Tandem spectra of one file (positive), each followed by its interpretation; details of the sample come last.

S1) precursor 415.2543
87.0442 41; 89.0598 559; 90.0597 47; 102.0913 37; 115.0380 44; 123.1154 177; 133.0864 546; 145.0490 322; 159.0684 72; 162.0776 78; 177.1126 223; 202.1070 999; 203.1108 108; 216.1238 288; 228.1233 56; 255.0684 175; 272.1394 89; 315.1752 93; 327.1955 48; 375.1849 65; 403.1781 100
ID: Ion formula probably C18H39O10+. A better scan would help confirm this. RT = 3.5 min

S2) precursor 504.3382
87.0458 34; 89.0602 381 <C4H9O2+>; 129.0656 32; 133.0864 999; 134.0907 99; 147.0778 32; 175.0925 51; 177.1129 459 <C8H17O4+>; 178.1169 107; 221.1396 99; 239.1511 112 <C13H21NO3+•>; 240.1503 33; 265.1647 64 <C12H25O6+>; 283.1768 43; 415.2572 79; 459.2806 477 <C20H43O11+ (C2H7N lost)>; 460.2859 110; 504.3399 386 <C22H50NO11+ (precursor)>
ID: [M+NH4]+ of C22H46O11; best candidate, uncertain: CCOCCOCCOCCOCCOCCOCCOCCOCCOCCOCCO. Likely class: Organooxygen compounds. Estimated probability 0.61. RT = 3.6 min.
Possible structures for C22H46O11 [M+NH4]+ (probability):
- 61% CCOCCOCCOCCOCCOCCOCCOCCOCCOCCOCCO
- 3% OCCOCCOCCOCCOCCCCOCCOCCOCCOCCOCCO
- 36% none of these

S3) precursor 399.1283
216.0801 36 <C16H10N+>; 243.0878 194; 244.0871 33 <C16H10N3+>; 279.0839 90; 331.0682 36; 335.0682 52; 349.0830 43; 356.1199 83 <C16H19N3NaO5+ (HNCO lost)>; 359.0679 49; 360.0702 26; 373.0915 24; 377.1512 67; 392.0958 28; 399.1277 999 <C17H20N4NaO6+ (precursor)>
ID: [M+Na]+ of C17H20N4O6; best candidate, uncertain: Riboflavin, Cc1cc2nc3c(=O)[nH]c(=O)nc-3n(CC(O)C(O)C(O)CO)c2cc1C. Likely class: Pteridines and derivatives. Estimated probability 0.57. RT = 3.3 min.
Possible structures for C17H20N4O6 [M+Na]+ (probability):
- 57% Riboflavin, Cc1cc2nc3c(=O)[nH]c(=O)nc-3n(CC(O)C(O)C(O)CO)c2cc1C
- 7% Cc1ccc2c(nc3c(=O)[nH]c(=O)nc-3n2CC(O)C(O)C(O)CO)c1C
- 6% Cc1cc(CC(O)C(O)C(O)CO)c2nc3[nH]c(=O)[nH]c(=O)c3nc2c1C
- 3% Cc1cc2nc3[nH]c(=O)n(CC(O)C(O)C(O)CO)c(=O)c3nc2cc1C
- 27% none of these

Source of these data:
Source given for the study: food metagenome
Acquired on: maXis
Extract: ethanol-water (9:1)
Material: Infant_formula_NFS
Method: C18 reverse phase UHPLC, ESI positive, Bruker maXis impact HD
Food category: food_source_plant
Setting: liquid
Project: GFOP - Food - Beverage - Data set 1
Accession: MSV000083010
